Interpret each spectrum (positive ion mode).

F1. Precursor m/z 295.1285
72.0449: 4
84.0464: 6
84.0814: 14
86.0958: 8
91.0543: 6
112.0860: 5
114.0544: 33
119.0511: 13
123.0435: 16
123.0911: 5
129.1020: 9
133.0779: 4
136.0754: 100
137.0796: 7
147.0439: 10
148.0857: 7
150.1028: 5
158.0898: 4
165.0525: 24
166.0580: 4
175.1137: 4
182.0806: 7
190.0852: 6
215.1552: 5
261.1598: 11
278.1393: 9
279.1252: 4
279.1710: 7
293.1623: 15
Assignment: Likely formula C14H18N2O5 ([M+H]+, ion C14H19N2O5+). Class: Carboxylic acids and derivatives. Confidence 0.89. It comes off at 1.2 min.
Annotated peaks: 72.0449 C3H6NO+ | 84.0814 C5H10N+ | 86.0958 C5H12N+ | 91.0543 C7H7+ | 114.0544 C5H8NO2+ loss of C9H11NO3 | 123.0435 C7H7O2+ loss of C7H12N2O3 | 123.0911 C7H11N2+ loss of C7H8O5 | 129.1020 C6H13N2O+ loss of C8H6O4 | 136.0754 C8H10NO+ loss of C6H9NO4 | 147.0439 C9H7O2+ loss of C5H12N2O3 | 182.0806 C9H12NO3+ loss of C5H7NO2 | 190.0852 C11H12NO2+ loss of C3H7NO3
Chance of each structure for C14H18N2O5 [M+H]+: 40% CC(=O)NCCC(=O)NC(Cc1ccc(O)cc1)C(=O)O | 15% CC(=O)NC(C)C(=O)NC(Cc1ccc(O)cc1)C(=O)O | 4% YHP dipeptide, NC(Cc1ccc(O)cc1)C(=O)N1CC(O)CC1C(=O)O | 41% none of these

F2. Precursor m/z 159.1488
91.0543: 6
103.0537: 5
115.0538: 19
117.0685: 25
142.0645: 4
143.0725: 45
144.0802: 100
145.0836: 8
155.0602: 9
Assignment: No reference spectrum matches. No formula scored well. It comes off at 1.2 min.

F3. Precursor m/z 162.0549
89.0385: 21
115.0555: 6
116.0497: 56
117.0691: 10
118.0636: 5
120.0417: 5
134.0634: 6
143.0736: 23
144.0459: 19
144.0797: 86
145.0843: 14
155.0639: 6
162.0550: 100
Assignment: Likely formula C9H7NO2 ([M+H]+, ion C9H8NO2+). It comes off at 1.3 min.

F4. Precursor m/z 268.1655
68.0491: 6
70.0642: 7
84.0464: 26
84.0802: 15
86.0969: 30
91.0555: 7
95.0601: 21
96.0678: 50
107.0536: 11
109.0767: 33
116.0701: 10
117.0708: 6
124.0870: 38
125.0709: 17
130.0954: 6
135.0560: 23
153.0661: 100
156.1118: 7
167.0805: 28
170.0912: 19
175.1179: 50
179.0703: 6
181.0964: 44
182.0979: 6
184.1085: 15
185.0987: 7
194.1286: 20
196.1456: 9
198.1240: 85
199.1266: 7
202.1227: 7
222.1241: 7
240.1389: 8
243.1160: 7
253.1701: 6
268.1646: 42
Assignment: Likely formula C13H21N3O3 ([M+H]+, ion C13H22N3O3+). Confidence 0.77. It comes off at 1.3 min.
Annotated peaks: 68.0491 C4H6N+ | 70.0642 C4H8N+ loss of C9H14N2O3 | 84.0802 C5H10N+ loss of C8H12N2O3 | 86.0969 C5H12N+ loss of C8H10N2O3 | 95.0601 C5H7N2+ loss of C8H15NO3 | 109.0767 C6H9N2+ loss of C7H13NO3 | 116.0701 C5H10NO2+ loss of C8H12N2O | 124.0870 C6H10N3+ loss of C7H12O3 | 125.0709 C6H9N2O+ loss of C7H13NO2 | 135.0560 C7H7N2O+ loss of C6H15NO2 | 153.0661 C7H9N2O2+ loss of C6H13NO | 167.0805 C8H11N2O2+ loss of C5H11NO | 170.0912 C7H12N3O2+ loss of C6H10O | 179.0703 C10H11O3+ loss of C3H11N3 | 181.0964 C9H13N2O2+ loss of C4H9NO | 184.1085 C8H14N3O2+ loss of C5H8O | 194.1286 C10H16N3O+ loss of C3H6O2 | 198.1240 C9H16N3O2+ loss of C4H6O | 222.1241 C11H16N3O2+ loss of C2H6O | 268.1646 precursor
Chance of each structure for C13H21N3O3 [M+H]+: 19% CCCCCC(=O)NC(Cc1cncn1C)C(=O)O (in silico) | 81% none of these

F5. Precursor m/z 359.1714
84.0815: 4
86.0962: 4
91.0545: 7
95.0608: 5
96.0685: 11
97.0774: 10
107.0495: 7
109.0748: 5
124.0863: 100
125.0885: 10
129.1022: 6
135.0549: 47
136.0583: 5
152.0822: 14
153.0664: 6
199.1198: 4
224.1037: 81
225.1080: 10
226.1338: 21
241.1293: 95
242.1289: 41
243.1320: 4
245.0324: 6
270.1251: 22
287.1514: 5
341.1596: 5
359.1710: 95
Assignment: Ion formula probably C18H23N4O4+. Confidence 0.54. It comes off at 1.4 min.
Annotated peaks: 84.0815 C5H10N+ | 86.0962 C5H12N+ | 91.0545 C7H7+ | 95.0608 C5H7N2+ | 107.0495 C7H7O+ | 124.0863 C6H10N3+ | 129.1022 C6H13N2O+ | 135.0549 C7H7N2O+ | 152.0822 C7H10N3O+ | 153.0664 C7H9N2O2+ | 224.1037 C10H14N3O3+ loss of C8H9NO | 226.1338 C14H16N3+ loss of C4H7NO4 | 241.1293 C10H17N4O3+ loss of C8H6O | 242.1289 C14H16N3O+ loss of C4H7NO3 | 341.1596 C18H21N4O3+ loss of H2O | 359.1710 precursor

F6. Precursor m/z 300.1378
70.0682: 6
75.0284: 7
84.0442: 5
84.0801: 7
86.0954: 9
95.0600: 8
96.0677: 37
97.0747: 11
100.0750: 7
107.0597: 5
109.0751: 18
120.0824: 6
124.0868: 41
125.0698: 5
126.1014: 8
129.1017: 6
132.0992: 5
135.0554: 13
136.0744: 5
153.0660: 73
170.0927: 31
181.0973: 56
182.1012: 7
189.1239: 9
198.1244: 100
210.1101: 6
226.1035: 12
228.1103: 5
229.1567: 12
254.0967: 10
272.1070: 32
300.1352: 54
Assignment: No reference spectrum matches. Tentative formulas, best first: C13H22N3O3S+ (score 0.47, explains 80%). Losses from the precursor: C2H4 to 272.1070, C2H6O to 254.0967. Low-mass fragments fit 109.0751 C6H9N2+, 95.0600 C5H7N2+, 86.0954 C5H12N+, 84.0801 C5H10N+. It comes off at 1.4 min.

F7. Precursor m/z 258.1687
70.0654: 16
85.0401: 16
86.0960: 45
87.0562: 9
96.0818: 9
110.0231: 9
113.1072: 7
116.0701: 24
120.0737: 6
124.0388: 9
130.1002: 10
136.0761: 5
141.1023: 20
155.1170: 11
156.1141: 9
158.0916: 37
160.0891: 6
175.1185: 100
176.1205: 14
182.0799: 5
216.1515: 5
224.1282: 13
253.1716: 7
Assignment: Ion formula probably C13H24NO4+. This spectrum alone may not be enough to confirm it. Some main peaks are unassigned, so the spectrum may be mixed. It comes off at 1.5 min.

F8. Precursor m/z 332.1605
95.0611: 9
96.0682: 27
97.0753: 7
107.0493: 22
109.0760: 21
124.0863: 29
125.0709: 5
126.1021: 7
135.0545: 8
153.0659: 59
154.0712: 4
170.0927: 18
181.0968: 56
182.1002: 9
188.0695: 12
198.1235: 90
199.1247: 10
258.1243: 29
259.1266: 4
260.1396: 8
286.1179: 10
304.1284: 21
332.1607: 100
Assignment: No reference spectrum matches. Tentative formulas, best first: C17H22N3O4+ (score 0.61, explains 93%). If right, neutral C17H21N3O4, [M+H]+. Assuming C17H22N3O4+: fragments: 304.1284 C15H18N3O4+, 286.1179 C15H16N3O3+, 260.1396 C14H18N3O2+, 258.1243 C14H16N3O2+, 198.1235 C9H16N3O2+, 188.0695 C11H10NO2+, 181.0968 C9H13N2O2+, 170.0927 C7H12N3O2+, 153.0659 C7H9N2O2+, 135.0545 C7H7N2O+, 126.1021 C6H12N3+, 125.0709 C6H9N2O+, 124.0863 C6H10N3+, 109.0760 C6H9N2+, 107.0493 C7H7O+, 97.0753 C5H9N2+, 95.0611 C5H7N2+. Losses from the precursor: C2H4 to 304.1284, C2H6O to 286.1179. It comes off at 1.9 min.

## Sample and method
Source given for the study: food metagenome
Acquired on: maXis
Sample: method: C18 RP-UHPLC, positive ESI, maXis Impact; material: ground meat; strain: Empire brand, raised without antibiotics; extract: ethanol-water (19:1)
Study: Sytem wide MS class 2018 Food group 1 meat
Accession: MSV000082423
